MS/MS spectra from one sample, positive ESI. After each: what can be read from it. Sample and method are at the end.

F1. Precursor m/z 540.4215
169.0849	10	C9H13O3+
197.0796	8	C10H13O4+
270.2771	100	C17H36NO+
288.2855	4
297.1669	5	C16H25O5+
540.4200	16	C31H58NO6+ precursor
ID: Best ion formula, uncertain: C31H58NO6+. This scan alone may not settle the call. (p = 0.78). Retention 1681 s.

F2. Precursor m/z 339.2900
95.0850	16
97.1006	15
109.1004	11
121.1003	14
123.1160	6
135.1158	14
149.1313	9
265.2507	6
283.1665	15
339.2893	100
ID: Small ions: 149.1313 C11H17+, 135.1158 C10H15+, 123.1160 C9H15+, 121.1003 C9H13+, 109.1004 C8H13+, 97.1006 C7H13+, 95.0850 C7H11+. Retention 1604 s.

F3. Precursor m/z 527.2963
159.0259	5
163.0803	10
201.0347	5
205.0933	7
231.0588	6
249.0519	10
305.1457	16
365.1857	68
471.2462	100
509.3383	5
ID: Best ion formula, uncertain: C31H43O7+. This scan alone may not settle the call. Some main peaks are unassigned, so the spectrum may be mixed. Retention 1654 s.

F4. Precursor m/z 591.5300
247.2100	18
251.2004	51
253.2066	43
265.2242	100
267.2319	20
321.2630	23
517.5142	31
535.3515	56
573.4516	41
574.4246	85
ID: Ion formula C38H71O4+; adduct and structure open. This scan alone may not settle the call. Retention 1635 s.

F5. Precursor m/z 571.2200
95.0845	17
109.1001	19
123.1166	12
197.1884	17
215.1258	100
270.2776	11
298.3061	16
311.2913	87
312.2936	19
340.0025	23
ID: Small ions: 123.1166 C9H15+, 109.1001 C8H13+, 95.0845 C7H11+. Retention 1622 s.

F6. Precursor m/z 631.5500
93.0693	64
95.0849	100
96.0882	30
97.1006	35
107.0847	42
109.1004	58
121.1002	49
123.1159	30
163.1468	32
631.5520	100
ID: Small ions: 163.1468 C12H19+, 123.1159 C9H15+, 121.1002 C9H13+, 109.1004 C8H13+, 107.0847 C8H11+, 97.1006 C7H13+, 95.0849 C7H11+, 93.0693 C7H9+. Ranked ion formulas (unconfirmed): C43H71N2O+ (score 0.11, explains 75%). Retention 1637 s.

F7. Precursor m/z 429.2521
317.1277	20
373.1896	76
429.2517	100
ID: Mass differences fit C4H8 to 373.1896. Ranked ion formulas (unconfirmed): C16H37N4O9+ (score 0.11, explains 74%). Retention 1650 s.

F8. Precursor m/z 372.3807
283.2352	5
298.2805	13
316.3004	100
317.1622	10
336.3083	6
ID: Best ion formula, uncertain: C23H50NO2+. This scan alone may not settle the call. Some main peaks are unassigned, so the spectrum may be mixed. Retention 1651 s.

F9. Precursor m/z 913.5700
219.0995	6	C13H15O3+
219.1723	8	C15H23O+
283.0166	100	C6H13NaO9P+
284.0201	26
285.0208	20
369.2759	6	C25H37O2+
631.5494	11
653.5365	8
913.5763	18	C47H87NaO13P+ precursor
ID: C47H87NaO13P+; most likely C47H87O13P as [M+Na]+. No structure assigned. (p = 0.81). Retention 1656 s.

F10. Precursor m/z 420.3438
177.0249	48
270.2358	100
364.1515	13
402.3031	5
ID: Best ion formula, uncertain: C26H46NO3+. Retention 1639 s.

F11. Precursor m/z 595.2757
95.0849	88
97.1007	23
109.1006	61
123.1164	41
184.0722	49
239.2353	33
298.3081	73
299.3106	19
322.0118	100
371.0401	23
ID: Small ions: 123.1164 C9H15+, 109.1006 C8H13+, 97.1007 C7H13+, 95.0849 C7H11+. Retention 1660 s.

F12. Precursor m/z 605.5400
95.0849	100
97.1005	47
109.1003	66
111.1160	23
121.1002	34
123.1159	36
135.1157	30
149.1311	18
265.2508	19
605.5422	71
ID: Small ions: 149.1311 C11H17+, 135.1157 C10H15+, 123.1159 C9H15+, 121.1002 C9H13+, 111.1160 C8H15+, 109.1003 C8H13+, 97.1005 C7H13+, 95.0849 C7H11+. Ranked ion formulas (unconfirmed): C34H73N2O6+ (score 0.19, explains 86%). Retention 1599 s.

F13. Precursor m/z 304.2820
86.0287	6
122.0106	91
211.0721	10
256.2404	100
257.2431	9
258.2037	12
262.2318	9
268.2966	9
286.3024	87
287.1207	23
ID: Ion formula C17H38NO3+; adduct and structure open. This scan alone may not settle the call. Retention 1606 s.

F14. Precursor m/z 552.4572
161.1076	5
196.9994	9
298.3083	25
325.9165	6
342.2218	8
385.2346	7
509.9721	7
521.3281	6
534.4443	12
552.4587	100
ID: Best ion formula, uncertain: C33H62NO5+. This scan alone may not settle the call. Retention 1683 s.

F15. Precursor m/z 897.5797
203.1053	11	C13H15O2+
219.1727	28	C15H23O+
259.1675	100	C17H23O2+
897.5806	14	C49H86O12P+ precursor
ID: Best ion formula, uncertain: C49H86O12P+. Another ion of the same compound would help confirm this. (p = 0.54). Retention 1626 s.

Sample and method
Source: Homo sapiens
Instrument: LTQ Orbitrap Velos
Preparation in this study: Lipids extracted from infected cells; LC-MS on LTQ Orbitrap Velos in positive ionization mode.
This injection: method: lipidomics, positive ionization, LTQ Orbitrap Velos; treatment: mock infection; strain: 2B4; time: 12 h post-infection; material: cells; dose: MOI 5
Study: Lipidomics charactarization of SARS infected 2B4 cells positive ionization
